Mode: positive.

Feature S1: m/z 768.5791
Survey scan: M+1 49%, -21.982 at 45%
- Very strong [over 60%]: 184.0712 [C5H15NO4P+]
- Strong [25 to 60%]: 768.5768
- Medium [5 to 25%]: 104.1052 [C5H14NO+], 109.0988 [C8H13+], 127.0006 [C5H3O4+], 164.0714 [C9H10NO2+], 185.1333 [C14H17+], 197.0388, 202.9960, 360.2505 [C22H34NO3+], 542.4948, 543.4842 [C33H68O3P+], 594.5381, 625.5053, 656.5623, 694.5037, 709.5455 [C42H78O6P+ loss of C2H5NO], 726.5496
Best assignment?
Tentative composition C44H83NO7P+. Observed at 14.8 min. Energy setting: 20.

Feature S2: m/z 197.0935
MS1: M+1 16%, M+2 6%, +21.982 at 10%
- Very strong [over 60%]: 53.0381 [C4H5+]
- Strong [25 to 60%]: 50.0147, 105.0315 [C7H5O+ loss of C7H8], 119.0487 [C8H7O+ loss of C6H6]
- Medium [5 to 25%]: 91.0539 [C7H7+]
- Weak [up to 5%]: 61.0161, 135.9328
Best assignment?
C14H13O+; most likely C14H12O as [M+H]+. No structure assigned. Observed at 14.4 min. Energy setting: 20.
Possible structures for C14H12O [M+H]+ (probability): stilbene oxide, c1ccc(C2OC2c2ccccc2)cc1 (0.30) | 1,2-Diphenylethanone, O=C(Cc1ccccc1)c1ccccc1 (0.06) | 4-Methylbenzophenone, Cc1ccc(C(=O)c2ccccc2)cc1 (0.04) | not listed (0.60)

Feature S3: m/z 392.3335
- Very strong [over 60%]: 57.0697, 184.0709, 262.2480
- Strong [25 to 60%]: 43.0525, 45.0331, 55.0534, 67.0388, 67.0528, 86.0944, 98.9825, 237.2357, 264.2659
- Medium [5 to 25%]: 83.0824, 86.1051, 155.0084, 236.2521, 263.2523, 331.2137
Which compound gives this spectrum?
Small ions: 86.0944 C5H12N+, 57.0697 C4H9+, 55.0534 C4H7+, 45.0331 C2H5O+, 43.0525 C3H7+. The spectrum may be mixed. Observed at 14.7 min. Energy setting: 20.

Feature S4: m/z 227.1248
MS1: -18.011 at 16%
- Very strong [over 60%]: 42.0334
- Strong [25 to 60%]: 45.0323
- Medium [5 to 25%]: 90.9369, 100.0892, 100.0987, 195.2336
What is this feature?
Small ions: 45.0323 C2H5O+, 42.0334 C2H4N+. Observed at 14.9 min. Energy setting: 20.

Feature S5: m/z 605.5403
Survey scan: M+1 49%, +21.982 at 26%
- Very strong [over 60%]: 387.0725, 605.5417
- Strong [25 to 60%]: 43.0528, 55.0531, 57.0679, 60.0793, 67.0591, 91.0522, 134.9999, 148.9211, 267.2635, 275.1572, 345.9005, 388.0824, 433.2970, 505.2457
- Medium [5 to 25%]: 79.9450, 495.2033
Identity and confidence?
Small ions: 60.0793 C3H10N+, 57.0679 C4H9+, 55.0531 C4H7+, 43.0528 C3H7+. Observed at 14.8 min. Energy setting: 20.

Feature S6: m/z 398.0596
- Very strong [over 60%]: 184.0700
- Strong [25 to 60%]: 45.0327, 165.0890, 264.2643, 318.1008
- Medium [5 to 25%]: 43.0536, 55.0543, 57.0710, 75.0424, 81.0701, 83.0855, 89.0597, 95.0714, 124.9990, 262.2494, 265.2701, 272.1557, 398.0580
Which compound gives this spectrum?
Small ions: 89.0597 C4H9O2+, 83.0855 C6H11+, 81.0701 C6H9+, 75.0424 C3H7O2+, 57.0710 C4H9+, 55.0543 C4H7+, 45.0327 C2H5O+, 43.0536 C3H7+. Often a marker: 89.0597 (polyethylene glycol unit); isomers are possible. The spectrum may be mixed. Observed at 14.4 min. Energy setting: 20.

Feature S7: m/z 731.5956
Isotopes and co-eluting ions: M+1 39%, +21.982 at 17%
- Very strong [over 60%]: 184.0704 [C5H15NO4P+]
- Medium [5 to 25%]: 731.5983 [C41H84N2O6P+ precursor]
- Weak [up to 5%]: 104.1042, 124.9983, 150.9688, 184.9630, 185.0717, 186.0716, 218.0368, 264.2838, 366.1297, 548.9713, 597.2152, 650.5792, 729.5769, 729.6042
Which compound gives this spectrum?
The ion is C41H84N2O6P+. A better scan would help confirm this. Observed at 14.8 min. Energy setting: 20.

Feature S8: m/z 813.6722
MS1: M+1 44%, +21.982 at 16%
- Very strong [over 60%]: 184.0710 [C5H15NO4P+]
- Medium [5 to 25%]: 185.0731, 813.6713 [C47H94N2O6P+ precursor]
- Weak [up to 5%]: 124.9981, 186.0761, 286.9485, 811.5906, 811.6552
Annotation?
Probably SM 42:2;O2, C47H93N2O6P, as [M+H]+. A better scan would help confirm this. Observed at 14.5 min. Energy setting: 20.

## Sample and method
Organism: Homo sapiens
Mass spectrometer: Bruker TIMS tof MS
Study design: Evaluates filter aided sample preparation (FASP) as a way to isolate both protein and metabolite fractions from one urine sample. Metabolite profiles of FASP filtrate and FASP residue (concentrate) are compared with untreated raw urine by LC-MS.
Extract: FASP filtrate
Material: urine
Sample metadata: chromatography: Reversed phase; Bruker Intensity Solo 1.8 C18-2 (2.1 × 100 mm 1.8 μm 90 Å); sample source: Urine
Data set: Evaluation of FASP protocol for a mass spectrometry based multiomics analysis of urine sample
